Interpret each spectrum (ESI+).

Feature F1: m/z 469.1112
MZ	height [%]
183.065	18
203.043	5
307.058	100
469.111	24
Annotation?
Losses from the precursor: C6H10O5 to 307.058. Best ion formula, uncertain: C22H22NaO10+. Estimated probability 0.79. Eluted at 3.8 min.

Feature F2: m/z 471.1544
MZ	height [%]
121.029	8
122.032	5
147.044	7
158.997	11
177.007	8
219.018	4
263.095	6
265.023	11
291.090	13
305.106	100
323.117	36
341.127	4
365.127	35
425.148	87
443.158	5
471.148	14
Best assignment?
Likely iron adduct ion: FeC18H31N4O7+. Estimated probability 0.54. Eluted at 3.9 min.

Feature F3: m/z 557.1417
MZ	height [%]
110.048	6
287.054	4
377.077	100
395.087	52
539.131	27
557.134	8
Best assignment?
Losses from the precursor: H2O to 539.131, C6H12O6 to 377.077. C26H25N2O12+; most likely C26H24N2O12 as [M+H]+. No structure assigned. Estimated probability 0.88. Eluted at 4.0 min.

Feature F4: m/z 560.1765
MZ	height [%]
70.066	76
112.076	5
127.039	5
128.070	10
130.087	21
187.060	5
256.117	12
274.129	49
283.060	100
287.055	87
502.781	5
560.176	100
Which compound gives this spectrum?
C27H30NO12+; most likely C27H29NO12 as [M+H]+. No structure assigned. Class: Flavonoids. A better scan would help confirm this. Estimated probability 0.83. Eluted at 4.1 min.

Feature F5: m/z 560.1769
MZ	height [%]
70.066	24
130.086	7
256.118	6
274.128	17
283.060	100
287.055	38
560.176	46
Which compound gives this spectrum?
The ion is C27H30NO12+. Class: Flavonoids. A better scan would help confirm this. Estimated probability 0.92. Eluted at 4.1 min.

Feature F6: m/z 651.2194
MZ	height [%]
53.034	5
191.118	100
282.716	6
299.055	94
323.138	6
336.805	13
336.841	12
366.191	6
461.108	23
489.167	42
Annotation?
Losses from the precursor: C6H10O5 to 489.167. Candidate ion formulas, none certain: C33H35N2O12+ (score 0.13, explains 75%). Eluted at 4.1 min.

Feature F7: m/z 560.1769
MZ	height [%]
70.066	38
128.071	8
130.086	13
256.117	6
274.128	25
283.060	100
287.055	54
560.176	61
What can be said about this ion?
The ion is C27H30NO12+. Class: Flavonoids. A better scan would help confirm this. Estimated probability 0.95. Eluted at 4.1 min.

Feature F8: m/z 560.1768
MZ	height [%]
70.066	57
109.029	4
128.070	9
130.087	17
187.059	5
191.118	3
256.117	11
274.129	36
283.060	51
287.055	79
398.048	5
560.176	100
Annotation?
C27H30NO12+; most likely C27H29NO12 as [M+H]+. No structure assigned. Class: Flavonoids. A better scan would help confirm this. Estimated probability 0.86. Eluted at 4.1 min.

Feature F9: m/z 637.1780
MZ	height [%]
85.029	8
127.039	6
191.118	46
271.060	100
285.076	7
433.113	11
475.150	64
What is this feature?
C29H33O16+; most likely C29H32O16 as [M+H]+. No structure assigned. Estimated probability 0.89. Eluted at 4.1 min.

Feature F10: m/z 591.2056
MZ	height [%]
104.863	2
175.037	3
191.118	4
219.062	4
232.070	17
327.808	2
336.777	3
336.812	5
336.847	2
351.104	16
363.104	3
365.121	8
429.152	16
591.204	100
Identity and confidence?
Losses from the precursor: C6H10O5 to 429.152. [M+Na]+ of C27H36O13; a weak lead is Citrusin B, COc1cc(C(O)C(CO)Oc2c(OC)cc(C=CCO)cc2OC)ccc1OC1OC(CO)C(O)C(O)C1O or something close to it. Class: Lignan glycosides. Estimated probability 0.58. Eluted at 4.1 min.
Structure candidates for C27H36O13 [M+Na]+, most likely first: Citrusin B, COc1cc(C(O)C(CO)Oc2c(OC)cc(C=CCO)cc2OC)ccc1OC1OC(CO)C(O)C(O)C1O, p=0.58; other, p=0.42

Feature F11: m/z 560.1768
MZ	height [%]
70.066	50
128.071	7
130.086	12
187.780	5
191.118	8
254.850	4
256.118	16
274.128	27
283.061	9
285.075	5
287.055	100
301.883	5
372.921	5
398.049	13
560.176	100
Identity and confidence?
C27H30NO12+; most likely C27H29NO12 as [M+H]+. No structure assigned. Class: Flavonoids. A better scan would help confirm this. Estimated probability 0.86. Eluted at 4.2 min.

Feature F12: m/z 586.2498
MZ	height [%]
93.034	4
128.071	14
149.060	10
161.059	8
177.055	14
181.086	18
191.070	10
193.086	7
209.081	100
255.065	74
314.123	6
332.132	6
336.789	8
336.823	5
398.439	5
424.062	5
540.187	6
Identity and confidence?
C27H40NO13+; most likely C27H36O13 as [M+NH4]+. No structure assigned. Estimated probability 0.76. Eluted at 4.2 min.
Structure candidates for C27H36O13 [M+NH4]+, most likely first: Citrusin B, COc1cc(C(O)C(CO)Oc2c(OC)cc(C=CCO)cc2OC)ccc1OC1OC(CO)C(O)C(O)C1O, p=0.16; COc1cc(C(O)C(COC2OC(CO)C(O)C(O)C2O)Oc2c(OC)cc(CC=CO)cc2OC)ccc1O, p=0.13; Guaiacylglycerol beta-sinapyl ether 7-O-glucoside, COc1cc(C(OC2OC(CO)C(O)C(O)C2O)C(CO)Oc2c(OC)cc(C=CCO)cc2OC)ccc1O, p=0.05; COc1cc(C(OC2OC(CO)C(O)C(O)C2O)C(CO)Oc2c(OC)cc(CC=CO)cc2OC)ccc1O, p=0.05; other, p=0.61

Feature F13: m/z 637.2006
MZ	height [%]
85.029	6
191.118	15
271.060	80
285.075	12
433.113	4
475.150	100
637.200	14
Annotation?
Losses from the precursor: C6H10O5 to 475.150. Low-mass fragments fit 85.029 C4H5O2+. Eluted at 4.2 min.

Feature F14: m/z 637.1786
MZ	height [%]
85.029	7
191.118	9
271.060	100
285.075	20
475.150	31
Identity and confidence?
Main product ions: 285.075 C16H13O5+, 271.060 C15H11O5+, 85.029 C4H5O2+. C29H33O16+; most likely C29H32O16 as [M+H]+. No structure assigned. Estimated probability 0.89. Eluted at 4.2 min.

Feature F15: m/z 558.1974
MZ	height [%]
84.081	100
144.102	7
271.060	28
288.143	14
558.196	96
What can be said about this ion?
[M+H]+ of C28H31NO11; best candidate, uncertain: COc1cccc2c1C(=O)c1c(O)c3c(c(O)c1C2=O)CC(O)(C(=O)CO)CC3OC1CC(N)C(OC)C(C)O1. A better scan would help confirm this. Estimated probability 0.64. Eluted at 4.3 min.
Structure candidates for C28H31NO11 [M+H]+, most likely first: COc1cccc2c1C(=O)c1c(O)c3c(c(O)c1C2=O)CC(O)(C(=O)CO)CC3OC1CC(N)C(OC)C(C)O1, p=0.64; other, p=0.36

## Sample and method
Species: Genista tinctoria
Mass spectrometer: Orbitrap Fusion
Study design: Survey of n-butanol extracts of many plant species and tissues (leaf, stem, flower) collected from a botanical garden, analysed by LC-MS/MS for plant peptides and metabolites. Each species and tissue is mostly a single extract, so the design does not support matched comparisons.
Setting: botanical garden, adult live plants
Study: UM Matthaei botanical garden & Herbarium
Keywords: Plant peptides
Repository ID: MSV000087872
